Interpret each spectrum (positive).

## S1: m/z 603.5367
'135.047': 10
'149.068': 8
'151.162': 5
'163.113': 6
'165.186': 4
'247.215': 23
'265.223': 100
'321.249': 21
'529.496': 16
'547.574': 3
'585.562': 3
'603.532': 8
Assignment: Tentative composition C39H71O4+. This scan alone may not settle the call. Much of the strong signal is not assigned to this ion. tR 1555 s.

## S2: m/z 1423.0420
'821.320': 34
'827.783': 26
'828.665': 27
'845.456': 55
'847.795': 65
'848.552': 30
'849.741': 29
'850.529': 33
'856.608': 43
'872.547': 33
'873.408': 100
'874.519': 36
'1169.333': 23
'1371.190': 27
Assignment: Tentative composition C77H150NO17P2+. Much of the strong signal is not assigned to this ion. tR 1554 s.

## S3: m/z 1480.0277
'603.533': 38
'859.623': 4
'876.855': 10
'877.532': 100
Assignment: Tentative composition C81H150NaO17P2+. This scan alone may not settle the call. Much of the strong signal is not assigned to this ion. tR 1557 s.

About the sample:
Organism: Homo sapiens
Mass spectrometer: LTQ Orbitrap Velos
Strain: HEK293T
Material: cells
Time: 48 h
Project: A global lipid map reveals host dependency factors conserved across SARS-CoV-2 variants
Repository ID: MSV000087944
